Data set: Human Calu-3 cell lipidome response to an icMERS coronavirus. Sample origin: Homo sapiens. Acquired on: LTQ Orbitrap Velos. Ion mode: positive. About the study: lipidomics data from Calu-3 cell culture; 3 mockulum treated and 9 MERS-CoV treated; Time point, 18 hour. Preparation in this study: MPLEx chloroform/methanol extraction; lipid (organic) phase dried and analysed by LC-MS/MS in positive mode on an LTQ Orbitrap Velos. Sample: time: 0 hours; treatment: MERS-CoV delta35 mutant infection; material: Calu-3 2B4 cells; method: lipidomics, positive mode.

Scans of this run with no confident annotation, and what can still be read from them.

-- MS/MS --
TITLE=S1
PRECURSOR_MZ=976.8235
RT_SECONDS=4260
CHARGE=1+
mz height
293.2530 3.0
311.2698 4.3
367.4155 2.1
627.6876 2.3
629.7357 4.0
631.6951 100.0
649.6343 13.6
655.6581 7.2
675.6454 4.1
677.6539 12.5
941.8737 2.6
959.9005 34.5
Best ion formula, uncertain: C63H110NO6+. A better scan would help confirm this.

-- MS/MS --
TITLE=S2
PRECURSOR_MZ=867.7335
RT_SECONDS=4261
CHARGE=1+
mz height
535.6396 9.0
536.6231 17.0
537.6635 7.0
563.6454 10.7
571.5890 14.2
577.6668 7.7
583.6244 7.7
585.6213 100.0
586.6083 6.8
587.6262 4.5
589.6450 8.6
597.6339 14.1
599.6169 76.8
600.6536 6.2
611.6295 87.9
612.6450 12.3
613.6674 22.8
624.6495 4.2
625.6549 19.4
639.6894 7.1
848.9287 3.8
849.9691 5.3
Composition C54H100NaO6+; not identified further. A better scan would help confirm this.

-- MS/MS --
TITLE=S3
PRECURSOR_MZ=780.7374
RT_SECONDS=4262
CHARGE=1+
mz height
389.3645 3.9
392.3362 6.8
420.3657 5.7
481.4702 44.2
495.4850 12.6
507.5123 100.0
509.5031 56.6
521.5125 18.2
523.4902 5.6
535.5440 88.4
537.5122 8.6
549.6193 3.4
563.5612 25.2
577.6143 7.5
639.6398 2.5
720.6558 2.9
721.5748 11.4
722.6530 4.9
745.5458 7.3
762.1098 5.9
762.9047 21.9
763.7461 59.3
Peaks explained: 535.5440 C36H71O2+, 507.5123 C34H67O2+, 420.3657 C23H50NO5+, 392.3362 C21H46NO5+. Best ion formula, uncertain: C49H98NO5+.

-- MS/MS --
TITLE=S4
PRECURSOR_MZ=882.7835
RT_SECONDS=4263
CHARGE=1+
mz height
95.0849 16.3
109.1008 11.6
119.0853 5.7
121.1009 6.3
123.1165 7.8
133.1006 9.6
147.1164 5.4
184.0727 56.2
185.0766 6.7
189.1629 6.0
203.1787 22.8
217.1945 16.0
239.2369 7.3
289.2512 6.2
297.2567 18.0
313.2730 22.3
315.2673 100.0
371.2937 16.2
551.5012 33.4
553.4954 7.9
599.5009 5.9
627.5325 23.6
Low-mass fragments fit 133.1006 C10H13+, 109.1008 C8H13+, 95.0849 C7H11+. No confident formula. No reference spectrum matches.

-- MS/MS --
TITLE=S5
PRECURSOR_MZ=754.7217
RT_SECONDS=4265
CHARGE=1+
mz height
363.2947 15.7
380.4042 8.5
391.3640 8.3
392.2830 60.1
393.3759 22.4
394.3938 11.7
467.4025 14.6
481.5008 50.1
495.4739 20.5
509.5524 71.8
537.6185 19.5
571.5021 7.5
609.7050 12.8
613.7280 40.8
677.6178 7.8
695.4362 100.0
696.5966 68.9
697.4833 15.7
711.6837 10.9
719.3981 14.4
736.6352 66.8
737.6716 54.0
Best ion formula, uncertain: C47H96NO5+.

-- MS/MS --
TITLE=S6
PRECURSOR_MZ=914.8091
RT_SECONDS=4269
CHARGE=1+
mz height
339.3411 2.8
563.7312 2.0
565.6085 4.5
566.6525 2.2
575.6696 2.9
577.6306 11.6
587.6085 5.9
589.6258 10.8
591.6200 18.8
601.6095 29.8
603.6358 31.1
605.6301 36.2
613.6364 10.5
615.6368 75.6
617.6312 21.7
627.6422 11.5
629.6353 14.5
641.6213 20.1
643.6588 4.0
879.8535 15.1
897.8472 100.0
Best ion formula, uncertain: C58H108NO6+.

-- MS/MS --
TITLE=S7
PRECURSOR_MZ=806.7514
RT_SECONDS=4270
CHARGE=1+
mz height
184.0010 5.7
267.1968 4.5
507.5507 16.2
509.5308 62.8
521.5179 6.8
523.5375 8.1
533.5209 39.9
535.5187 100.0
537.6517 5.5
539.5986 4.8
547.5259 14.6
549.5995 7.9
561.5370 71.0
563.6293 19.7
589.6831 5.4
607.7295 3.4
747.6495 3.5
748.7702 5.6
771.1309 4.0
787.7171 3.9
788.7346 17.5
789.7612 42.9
Best ion formula, uncertain: C51H100NO5+. A better scan would help confirm this.

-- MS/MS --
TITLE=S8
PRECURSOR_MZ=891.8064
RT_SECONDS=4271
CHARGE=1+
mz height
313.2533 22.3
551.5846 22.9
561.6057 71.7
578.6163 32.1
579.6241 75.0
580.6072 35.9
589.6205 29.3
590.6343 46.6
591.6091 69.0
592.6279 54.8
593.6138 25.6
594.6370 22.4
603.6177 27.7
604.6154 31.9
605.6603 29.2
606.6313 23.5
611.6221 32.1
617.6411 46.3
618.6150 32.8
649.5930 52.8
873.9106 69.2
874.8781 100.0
Best ion formula, uncertain: C55H107N2O6+. This ion alone may not settle the call.

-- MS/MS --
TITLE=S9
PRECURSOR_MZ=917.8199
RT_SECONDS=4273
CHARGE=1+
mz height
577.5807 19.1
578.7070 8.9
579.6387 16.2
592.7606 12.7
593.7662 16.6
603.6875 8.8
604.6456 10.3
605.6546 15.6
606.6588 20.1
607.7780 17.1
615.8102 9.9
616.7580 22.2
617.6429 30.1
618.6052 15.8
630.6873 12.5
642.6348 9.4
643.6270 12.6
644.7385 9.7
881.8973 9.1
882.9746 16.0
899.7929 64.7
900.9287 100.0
Best ion formula, uncertain: C57H109N2O6+. A better scan would help confirm this.

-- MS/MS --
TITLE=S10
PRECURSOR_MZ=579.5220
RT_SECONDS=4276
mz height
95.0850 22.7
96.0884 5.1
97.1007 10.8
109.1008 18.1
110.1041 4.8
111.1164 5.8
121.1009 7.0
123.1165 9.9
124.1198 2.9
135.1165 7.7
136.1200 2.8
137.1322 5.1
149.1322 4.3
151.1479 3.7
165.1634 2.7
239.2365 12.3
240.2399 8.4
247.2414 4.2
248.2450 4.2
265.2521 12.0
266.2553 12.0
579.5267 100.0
Low-mass fragments fit 109.1008 C8H13+, 97.1007 C7H13+, 95.0850 C7H11+. Candidate ion formulas, none certain: C39H67N2O+ 0.10. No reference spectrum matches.

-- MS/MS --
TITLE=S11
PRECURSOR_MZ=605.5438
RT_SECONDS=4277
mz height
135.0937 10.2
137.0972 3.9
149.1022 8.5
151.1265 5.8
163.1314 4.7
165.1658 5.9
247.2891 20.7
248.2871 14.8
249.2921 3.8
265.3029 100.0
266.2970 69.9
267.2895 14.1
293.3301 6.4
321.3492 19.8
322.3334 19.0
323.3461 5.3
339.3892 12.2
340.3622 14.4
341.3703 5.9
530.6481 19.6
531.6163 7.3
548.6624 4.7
Composition C39H73O4+; not identified further. A better scan would help confirm this.

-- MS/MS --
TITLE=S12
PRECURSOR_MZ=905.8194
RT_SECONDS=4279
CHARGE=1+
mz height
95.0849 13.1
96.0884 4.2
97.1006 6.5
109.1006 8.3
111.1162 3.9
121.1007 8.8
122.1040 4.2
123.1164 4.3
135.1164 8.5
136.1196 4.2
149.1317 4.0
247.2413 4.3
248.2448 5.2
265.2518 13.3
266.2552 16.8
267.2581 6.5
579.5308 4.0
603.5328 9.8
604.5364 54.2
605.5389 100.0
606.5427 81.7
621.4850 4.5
Best ion formula, uncertain: C56H109N2O6+. This ion alone may not settle the call.

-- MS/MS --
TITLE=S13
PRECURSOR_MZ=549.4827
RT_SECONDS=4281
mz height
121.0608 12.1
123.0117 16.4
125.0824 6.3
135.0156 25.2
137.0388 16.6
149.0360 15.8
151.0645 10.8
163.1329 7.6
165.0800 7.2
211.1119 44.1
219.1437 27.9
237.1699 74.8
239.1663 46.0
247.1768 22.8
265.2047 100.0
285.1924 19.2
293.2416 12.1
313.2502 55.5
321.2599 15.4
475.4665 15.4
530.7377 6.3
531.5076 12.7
Best ion formula, uncertain: C35H65O4+. A better scan would help confirm this.

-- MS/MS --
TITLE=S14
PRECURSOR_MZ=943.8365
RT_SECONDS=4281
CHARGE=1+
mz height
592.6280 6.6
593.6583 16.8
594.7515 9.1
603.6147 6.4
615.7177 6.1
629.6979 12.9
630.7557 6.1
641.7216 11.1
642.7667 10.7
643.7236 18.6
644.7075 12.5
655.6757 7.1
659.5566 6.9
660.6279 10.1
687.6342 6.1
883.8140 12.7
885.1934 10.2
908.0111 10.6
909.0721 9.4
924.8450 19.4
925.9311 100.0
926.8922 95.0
Best ion formula, uncertain: C59H111N2O6+. This ion alone may not settle the call.

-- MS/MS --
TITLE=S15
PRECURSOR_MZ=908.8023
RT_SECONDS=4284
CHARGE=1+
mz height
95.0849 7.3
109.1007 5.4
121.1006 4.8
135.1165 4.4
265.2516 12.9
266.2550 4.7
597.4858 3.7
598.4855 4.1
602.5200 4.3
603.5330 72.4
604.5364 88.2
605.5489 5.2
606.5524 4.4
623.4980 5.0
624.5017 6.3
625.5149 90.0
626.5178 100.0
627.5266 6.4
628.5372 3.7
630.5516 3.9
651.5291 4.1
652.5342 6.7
Low-mass fragments fit 109.1007 C8H13+, 95.0849 C7H11+. No confident formula. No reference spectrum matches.

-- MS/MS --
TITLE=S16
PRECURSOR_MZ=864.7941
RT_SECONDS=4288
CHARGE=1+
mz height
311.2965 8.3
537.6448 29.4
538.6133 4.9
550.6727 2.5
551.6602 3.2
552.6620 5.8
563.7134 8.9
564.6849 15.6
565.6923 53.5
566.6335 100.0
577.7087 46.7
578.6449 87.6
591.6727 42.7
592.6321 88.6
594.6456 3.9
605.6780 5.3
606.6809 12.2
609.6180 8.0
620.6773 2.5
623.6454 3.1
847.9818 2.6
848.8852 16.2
Best ion formula, uncertain: C54H106NO6+. A better scan would help confirm this.

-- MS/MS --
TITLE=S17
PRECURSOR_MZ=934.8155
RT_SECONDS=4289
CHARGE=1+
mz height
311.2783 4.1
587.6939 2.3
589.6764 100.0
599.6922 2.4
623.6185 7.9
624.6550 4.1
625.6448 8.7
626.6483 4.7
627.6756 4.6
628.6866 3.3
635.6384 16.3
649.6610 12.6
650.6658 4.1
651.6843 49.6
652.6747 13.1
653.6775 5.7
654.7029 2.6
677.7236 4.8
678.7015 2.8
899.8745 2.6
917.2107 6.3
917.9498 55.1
Best ion formula, uncertain: C61H108NO5+. A better scan would help confirm this.

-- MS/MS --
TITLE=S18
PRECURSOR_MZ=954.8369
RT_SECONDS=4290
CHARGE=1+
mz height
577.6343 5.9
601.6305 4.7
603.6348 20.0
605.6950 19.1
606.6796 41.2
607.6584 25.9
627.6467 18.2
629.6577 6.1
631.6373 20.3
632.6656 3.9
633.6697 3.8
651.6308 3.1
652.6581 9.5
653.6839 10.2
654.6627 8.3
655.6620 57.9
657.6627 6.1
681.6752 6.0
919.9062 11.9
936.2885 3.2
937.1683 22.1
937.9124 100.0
Best ion formula, uncertain: C61H112NO6+. A better scan would help confirm this.

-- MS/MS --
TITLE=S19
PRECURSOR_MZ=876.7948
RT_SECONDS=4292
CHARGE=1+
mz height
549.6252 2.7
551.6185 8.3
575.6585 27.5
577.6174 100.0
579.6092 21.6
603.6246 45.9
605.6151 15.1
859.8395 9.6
Composition C55H106NO6+; not identified further. A better scan would help confirm this.

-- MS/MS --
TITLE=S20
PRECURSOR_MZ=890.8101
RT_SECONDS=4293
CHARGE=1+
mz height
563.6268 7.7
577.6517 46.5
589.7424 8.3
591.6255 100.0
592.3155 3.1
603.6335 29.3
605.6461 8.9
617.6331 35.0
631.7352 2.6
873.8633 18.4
Best ion formula, uncertain: C56H108NO6+.

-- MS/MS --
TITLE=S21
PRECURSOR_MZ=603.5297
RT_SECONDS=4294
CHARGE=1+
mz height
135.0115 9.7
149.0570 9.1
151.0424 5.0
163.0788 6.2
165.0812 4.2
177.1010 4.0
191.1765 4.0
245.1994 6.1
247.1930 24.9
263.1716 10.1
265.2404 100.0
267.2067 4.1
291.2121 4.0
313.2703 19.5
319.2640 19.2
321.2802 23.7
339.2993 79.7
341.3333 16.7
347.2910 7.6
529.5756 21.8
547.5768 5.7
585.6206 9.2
Composition C39H71O4+; not identified further. A better scan would help confirm this. Much of the strong signal is not assigned to this ion.

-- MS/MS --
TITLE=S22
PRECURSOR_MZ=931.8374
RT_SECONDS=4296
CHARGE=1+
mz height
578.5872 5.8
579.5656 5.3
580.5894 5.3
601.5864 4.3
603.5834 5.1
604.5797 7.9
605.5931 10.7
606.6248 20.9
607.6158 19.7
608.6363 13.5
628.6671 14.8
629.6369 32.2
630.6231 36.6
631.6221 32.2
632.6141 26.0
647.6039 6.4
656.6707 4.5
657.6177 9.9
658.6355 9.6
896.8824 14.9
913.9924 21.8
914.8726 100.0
Best ion formula, uncertain: C58H111N2O6+. This ion alone may not settle the call.
